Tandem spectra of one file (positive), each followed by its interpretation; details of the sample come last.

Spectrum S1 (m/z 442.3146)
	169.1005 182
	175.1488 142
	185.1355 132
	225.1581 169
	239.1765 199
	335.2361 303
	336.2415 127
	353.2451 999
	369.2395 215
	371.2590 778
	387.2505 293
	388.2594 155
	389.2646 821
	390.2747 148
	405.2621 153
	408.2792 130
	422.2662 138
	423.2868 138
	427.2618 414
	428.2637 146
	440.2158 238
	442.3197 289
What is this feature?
Likely formula C24H40O6 ([M+NH4]+, ion C24H44NO6+). tR 4.4 min.

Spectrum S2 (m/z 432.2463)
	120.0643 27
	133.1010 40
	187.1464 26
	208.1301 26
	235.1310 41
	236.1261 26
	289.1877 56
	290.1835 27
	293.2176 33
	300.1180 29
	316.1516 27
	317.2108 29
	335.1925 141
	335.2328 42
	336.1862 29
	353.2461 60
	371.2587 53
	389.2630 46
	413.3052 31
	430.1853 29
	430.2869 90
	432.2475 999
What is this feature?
Ion formula probably C21H35N3NaO5+. This scan alone may not settle the call. tR 4.5 min.
Assigned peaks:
  120.0643 = C4H10NO3+
  133.1010 = C10H13+
  208.1301 = C10H19NNaO2+
  289.1877 = C15H26N2NaO2+ (C6H9NO3 lost)
  293.2176 = C15H30N2NaO2+ (C6H5NO3 lost)
  300.1180 = C15H19NNaO4+ (C6H16N2O lost)
  317.2108 = C20H29O3+ (CH6N3NaO2 lost)
  335.1925 = C16H28N2NaO4+ (C5H7NO lost)
  335.2328 = C19H31N2O3+ (C2H4NNaO2 lost)
  336.1862 = C15H27N3NaO4+ (C6H8O lost)
  432.2475 = precursor

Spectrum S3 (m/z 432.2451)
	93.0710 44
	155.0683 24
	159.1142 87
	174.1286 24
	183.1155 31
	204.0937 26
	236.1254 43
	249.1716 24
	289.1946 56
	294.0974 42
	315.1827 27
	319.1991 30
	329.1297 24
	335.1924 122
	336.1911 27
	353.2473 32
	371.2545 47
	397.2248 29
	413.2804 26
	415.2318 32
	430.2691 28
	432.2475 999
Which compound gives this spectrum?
Ion formula probably C21H35N3NaO5+. This scan alone may not settle the call. tR 4.5 min.
Assigned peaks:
  183.1155 = C14H15+
  204.0937 = C5H15N3NaO4+
  236.1254 = C11H19NNaO3+ (C10H16N2O2 lost)
  249.1716 = C15H23NO2+•
  335.1924 = C16H28N2NaO4+ (C5H7NO lost)
  432.2475 = precursor

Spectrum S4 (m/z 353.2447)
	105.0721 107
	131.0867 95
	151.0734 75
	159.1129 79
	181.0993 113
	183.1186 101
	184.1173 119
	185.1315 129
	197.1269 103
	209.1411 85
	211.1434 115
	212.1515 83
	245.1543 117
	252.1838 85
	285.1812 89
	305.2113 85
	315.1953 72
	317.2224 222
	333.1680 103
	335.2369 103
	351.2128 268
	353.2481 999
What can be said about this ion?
Ion formula probably C24H33O2+. This scan alone may not settle the call. tR 4.5 min.

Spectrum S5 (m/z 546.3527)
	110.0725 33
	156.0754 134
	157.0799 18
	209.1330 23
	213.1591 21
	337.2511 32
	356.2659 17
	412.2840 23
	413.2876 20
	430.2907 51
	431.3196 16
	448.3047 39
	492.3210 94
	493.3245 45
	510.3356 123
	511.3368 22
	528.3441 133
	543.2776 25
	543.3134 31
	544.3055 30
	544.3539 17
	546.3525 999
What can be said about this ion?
[M+H]+ of C30H47N3O6; probably His-CA, CC(CCC(=O)NC(Cc1cnc[nH]1)C(=O)O)C1CCC2C3C(O)CC4CC(O)CCC4(C)C3CC(O)C12C or a near isomer. Likely class: Steroids and steroid derivatives. tR 4.5 min.
Ranked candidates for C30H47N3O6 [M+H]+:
  CC(CCC(=O)O)C1CCC2C3C(O)CC4CC(NC(Cc5cnc[nH]5)C(=O)O)CCC4(C)C3CC(O)C12C (20%)
  His-CA, CC(CCC(=O)NC(Cc1cnc[nH]1)C(=O)O)C1CCC2C3C(O)CC4CC(O)CCC4(C)C3CC(O)C12C (18%)
  CC(CCC(=O)c1ncc(CC(N)C(=O)O)[nH]1)C1CCC2C3C(O)CC4CC(O)CCC4(C)C3CC(O)C12C (5%)
  something else (57%)
Assigned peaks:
  156.0754 = C6H10N3O2+
  209.1330 = C16H17+
  213.1591 = C11H21N2O2+
  337.2511 = C24H33O+
  412.2840 = C26H38NO3+ (C4H10N2O3 lost)
  413.2876 = C23H41O6+ (C7H7N3 lost)
  430.2907 = C21H40N3O6+ (C9H8 lost)
  448.3047 = C26H42NO5+ (C4H6N2O lost)
  492.3210 = C30H42N3O3+ (3 H2O lost)
  528.3441 = C30H46N3O5+ (H2O lost)
  546.3525 = precursor

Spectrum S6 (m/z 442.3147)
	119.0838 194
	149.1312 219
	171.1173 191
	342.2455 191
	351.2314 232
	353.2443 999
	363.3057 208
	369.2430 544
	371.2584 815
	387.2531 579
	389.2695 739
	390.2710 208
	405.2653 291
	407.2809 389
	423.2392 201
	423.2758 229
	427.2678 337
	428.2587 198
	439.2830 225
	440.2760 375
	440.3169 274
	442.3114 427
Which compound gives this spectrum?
Ion formula probably C24H44NO6+. Much of the strong signal is not assigned to this ion. tR 4.5 min.

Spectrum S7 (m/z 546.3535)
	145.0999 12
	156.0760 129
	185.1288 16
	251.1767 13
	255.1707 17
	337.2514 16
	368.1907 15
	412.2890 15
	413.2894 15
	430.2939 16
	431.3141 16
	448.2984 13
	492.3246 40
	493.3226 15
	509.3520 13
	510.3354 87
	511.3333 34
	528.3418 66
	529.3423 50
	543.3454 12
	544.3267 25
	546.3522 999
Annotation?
[M+H]+ of C30H47N3O6; probably His-CA, CC(CCC(=O)NC(Cc1cnc[nH]1)C(=O)O)C1CCC2C3C(O)CC4CC(O)CCC4(C)C3CC(O)C12C or a near isomer. Likely class: Steroids and steroid derivatives. tR 4.5 min.
Ranked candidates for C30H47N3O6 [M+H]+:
  His-CA, CC(CCC(=O)NC(Cc1cnc[nH]1)C(=O)O)C1CCC2C3C(O)CC4CC(O)CCC4(C)C3CC(O)C12C (15%)
  CC(CCC(=O)O)C1CCC2C3C(O)CC4CC(NC(Cc5cnc[nH]5)C(=O)O)CCC4(C)C3CC(O)C12C (14%)
  CC(CCC(=O)c1ncc(CC(N)C(=O)O)[nH]1)C1CCC2C3C(O)CC4CC(O)CCC4(C)C3CC(O)C12C (4%)
  something else (67%)
Assigned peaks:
  145.0999 = C11H13+
  156.0760 = C6H10N3O2+
  185.1288 = C9H17N2O2+
  255.1707 = C13H23N2O3+
  337.2514 = C24H33O+
  368.1907 = C18H28N2O6+•
  412.2890 = C22H40N2O5+•
  413.2894 = C23H41O6+ (C7H7N3 lost)
  430.2939 = C26H40NO4+ (C4H8N2O2 lost)
  431.3141 = C27H43O4+ (C3H5N3O2 lost)
  493.3226 = C27H45N2O6+ (C3H3N lost)
  528.3418 = C30H46N3O5+ (H2O lost)
  546.3522 = precursor

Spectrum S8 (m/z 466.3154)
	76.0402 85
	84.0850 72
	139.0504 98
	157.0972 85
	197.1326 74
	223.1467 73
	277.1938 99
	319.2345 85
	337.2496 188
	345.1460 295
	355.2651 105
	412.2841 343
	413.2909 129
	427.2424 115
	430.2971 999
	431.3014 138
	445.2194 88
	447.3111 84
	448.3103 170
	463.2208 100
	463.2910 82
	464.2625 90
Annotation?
Composition C26H44NO6+; not identified further. tR 4.5 min.

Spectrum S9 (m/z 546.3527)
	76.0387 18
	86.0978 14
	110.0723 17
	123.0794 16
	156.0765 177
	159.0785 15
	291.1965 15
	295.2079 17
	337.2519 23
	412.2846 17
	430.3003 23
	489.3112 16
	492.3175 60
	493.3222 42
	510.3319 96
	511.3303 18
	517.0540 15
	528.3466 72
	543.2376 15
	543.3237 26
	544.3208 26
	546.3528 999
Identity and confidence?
Tentatively His-CA, CC(CCC(=O)NC(Cc1cnc[nH]1)C(=O)O)C1CCC2C3C(O)CC4CC(O)CCC4(C)C3CC(O)C12C or a related isomer (C30H47N3O6, [M+H]+). Likely class: Steroids and steroid derivatives. tR 4.5 min.
Ranked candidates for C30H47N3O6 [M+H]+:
  His-CA, CC(CCC(=O)NC(Cc1cnc[nH]1)C(=O)O)C1CCC2C3C(O)CC4CC(O)CCC4(C)C3CC(O)C12C (10%)
  CC(CCC(=O)c1ncc(CC(N)C(=O)O)[nH]1)C1CCC2C3C(O)CC4CC(O)CCC4(C)C3CC(O)C12C (5%)
  something else (85%)
Assigned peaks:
  76.0387 = C2H6NO2+
  123.0794 = C8H11O+
  156.0765 = C6H10N3O2+
  337.2519 = C24H33O+
  412.2846 = C26H38NO3+ (C4H10N2O3 lost)
  493.3222 = C27H45N2O6+ (C3H3N lost)
  510.3319 = C30H44N3O4+ (2 H2O lost)
  546.3528 = precursor

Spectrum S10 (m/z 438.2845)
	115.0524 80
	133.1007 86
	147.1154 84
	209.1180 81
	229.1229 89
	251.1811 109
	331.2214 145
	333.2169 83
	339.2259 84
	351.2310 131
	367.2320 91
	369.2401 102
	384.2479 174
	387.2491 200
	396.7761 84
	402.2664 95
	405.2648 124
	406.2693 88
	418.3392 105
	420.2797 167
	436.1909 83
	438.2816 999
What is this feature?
Ion formula probably C24H40NO6+. This scan alone may not settle the call. tR 4.5 min.

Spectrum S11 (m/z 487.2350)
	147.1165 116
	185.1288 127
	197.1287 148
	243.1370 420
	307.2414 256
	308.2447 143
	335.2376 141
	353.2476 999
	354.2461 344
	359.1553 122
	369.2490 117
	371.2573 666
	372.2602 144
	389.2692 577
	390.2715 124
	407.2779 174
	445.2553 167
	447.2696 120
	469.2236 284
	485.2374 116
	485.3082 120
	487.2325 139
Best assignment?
Ion formula probably C24H39O8S+. This scan alone may not settle the call. tR 4.5 min.
Assigned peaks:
  147.1165 = C11H15+
  243.1370 = C16H19O2+
  307.2414 = C23H31+ (CH8O8S lost)
  335.2376 = C21H35OS+ (C3H4O7 lost)
  353.2476 = C21H37O2S+ (C3H2O6 lost)
  389.2692 = C24H37O4+ (H2O4S lost)
  407.2779 = C24H39O5+ (SO3 lost)
  469.2236 = C24H37O7S+ (H2O lost)
  487.2325 = precursor

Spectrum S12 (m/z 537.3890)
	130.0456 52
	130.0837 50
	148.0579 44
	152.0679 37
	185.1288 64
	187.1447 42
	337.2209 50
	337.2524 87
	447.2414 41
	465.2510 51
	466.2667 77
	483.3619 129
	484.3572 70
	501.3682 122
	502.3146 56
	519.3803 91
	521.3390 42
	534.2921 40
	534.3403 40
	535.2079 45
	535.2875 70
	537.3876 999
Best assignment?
Ion formula probably C30H53N2O6+. tR 4.5 min.

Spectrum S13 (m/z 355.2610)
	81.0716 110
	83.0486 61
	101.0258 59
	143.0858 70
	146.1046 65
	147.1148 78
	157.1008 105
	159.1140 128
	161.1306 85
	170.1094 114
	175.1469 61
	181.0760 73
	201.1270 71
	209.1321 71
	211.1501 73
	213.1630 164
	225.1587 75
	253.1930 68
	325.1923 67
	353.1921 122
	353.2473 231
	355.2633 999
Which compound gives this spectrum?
Ion formula probably C24H35O2+. tR 4.6 min.

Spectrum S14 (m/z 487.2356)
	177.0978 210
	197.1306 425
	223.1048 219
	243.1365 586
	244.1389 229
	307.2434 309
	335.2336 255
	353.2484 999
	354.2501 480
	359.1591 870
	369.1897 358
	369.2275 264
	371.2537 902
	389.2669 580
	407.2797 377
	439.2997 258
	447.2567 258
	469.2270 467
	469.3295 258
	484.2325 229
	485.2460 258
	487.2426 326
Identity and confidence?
Ion formula probably C24H39O8S+. tR 4.6 min.

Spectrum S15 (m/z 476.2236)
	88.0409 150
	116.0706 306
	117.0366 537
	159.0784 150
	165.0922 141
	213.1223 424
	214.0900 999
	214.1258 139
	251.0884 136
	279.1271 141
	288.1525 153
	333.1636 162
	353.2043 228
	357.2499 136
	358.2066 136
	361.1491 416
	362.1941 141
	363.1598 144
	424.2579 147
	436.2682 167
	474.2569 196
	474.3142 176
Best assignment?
By mass alone: 116.0706 C5H10NO2+. tR 4.6 min.

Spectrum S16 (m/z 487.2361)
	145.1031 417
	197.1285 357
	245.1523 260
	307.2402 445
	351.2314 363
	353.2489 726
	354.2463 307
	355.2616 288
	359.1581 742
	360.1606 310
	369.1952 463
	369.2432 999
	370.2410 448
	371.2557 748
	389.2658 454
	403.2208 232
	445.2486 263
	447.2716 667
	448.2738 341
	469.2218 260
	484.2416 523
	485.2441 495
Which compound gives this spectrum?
Ion formula probably C24H39O8S+. This scan alone may not settle the call. Much of the strong signal is not assigned to this ion. tR 4.6 min.

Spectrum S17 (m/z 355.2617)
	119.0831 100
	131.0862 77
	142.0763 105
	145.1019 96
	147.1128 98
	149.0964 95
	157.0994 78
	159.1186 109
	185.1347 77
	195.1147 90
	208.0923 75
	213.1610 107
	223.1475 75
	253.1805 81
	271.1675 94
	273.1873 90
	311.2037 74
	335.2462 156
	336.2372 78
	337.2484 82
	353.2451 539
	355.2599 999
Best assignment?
Composition C24H35O2+; not identified further. tR 4.6 min.

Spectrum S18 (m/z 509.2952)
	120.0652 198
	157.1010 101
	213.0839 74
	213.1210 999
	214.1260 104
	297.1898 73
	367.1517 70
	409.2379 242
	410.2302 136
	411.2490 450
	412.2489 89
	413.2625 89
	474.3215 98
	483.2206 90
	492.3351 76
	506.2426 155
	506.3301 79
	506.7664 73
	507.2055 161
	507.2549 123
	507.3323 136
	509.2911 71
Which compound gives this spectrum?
By mass alone: 157.1010 C12H13+, 120.0652 C4H10NO3+. tR 4.6 min.

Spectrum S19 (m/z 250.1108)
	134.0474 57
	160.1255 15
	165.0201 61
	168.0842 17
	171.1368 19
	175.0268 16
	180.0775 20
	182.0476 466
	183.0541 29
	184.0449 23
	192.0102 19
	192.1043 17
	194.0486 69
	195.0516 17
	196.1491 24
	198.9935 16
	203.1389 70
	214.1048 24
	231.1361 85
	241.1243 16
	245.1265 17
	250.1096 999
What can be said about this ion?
[M+H]+ of C11H15N5S; best candidate, uncertain: N-(3-methylbut-2-enyl)-2-methylsulfanyl-7H-purin-6-amine, CSc1nc(NCC=C(C)C)c2[nH]cnc2n1. tR 4.6 min.
Ranked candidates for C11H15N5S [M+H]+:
  N-(3-methylbut-2-enyl)-2-methylsulfanyl-7H-purin-6-amine, CSc1nc(NCC=C(C)C)c2[nH]cnc2n1 (55%)
  something else (45%)
Assigned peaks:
  182.0476 = C6H8N5S+ (C5H8 lost)
  194.0486 = C7H8N5S+ (C4H8 lost)
  250.1096 = precursor

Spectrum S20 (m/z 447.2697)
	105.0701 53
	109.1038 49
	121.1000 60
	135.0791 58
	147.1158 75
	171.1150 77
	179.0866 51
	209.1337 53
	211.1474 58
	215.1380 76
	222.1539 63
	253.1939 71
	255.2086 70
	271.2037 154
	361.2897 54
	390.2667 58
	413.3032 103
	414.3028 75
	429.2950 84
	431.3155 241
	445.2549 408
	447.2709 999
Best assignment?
Ion formula probably C24H40NaO6+. This scan alone may not settle the call. tR 4.6 min.

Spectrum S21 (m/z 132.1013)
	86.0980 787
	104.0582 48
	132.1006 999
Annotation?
Ion formula probably C6H14NO2+. This scan alone may not settle the call. tR 4.6 min.

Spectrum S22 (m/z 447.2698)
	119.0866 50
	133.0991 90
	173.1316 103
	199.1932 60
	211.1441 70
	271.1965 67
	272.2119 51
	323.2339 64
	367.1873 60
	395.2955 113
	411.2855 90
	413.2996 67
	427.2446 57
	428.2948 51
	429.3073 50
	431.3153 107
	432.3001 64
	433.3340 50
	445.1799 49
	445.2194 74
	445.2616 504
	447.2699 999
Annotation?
Ion formula probably C24H40NaO6+. This scan alone may not settle the call. tR 4.7 min.

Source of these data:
Source: Mus musculus
Mass spectrometer: maXis
Sample: treatment: high-fat diet; health: T1d, NASH driven HCC; strain: C57Bl/6; extract: ethanol-water (9:1); antibiotics: none; method: reverse phase C18, ESI positive, maXis Impact HD; material: feces; time: 6 months
Study: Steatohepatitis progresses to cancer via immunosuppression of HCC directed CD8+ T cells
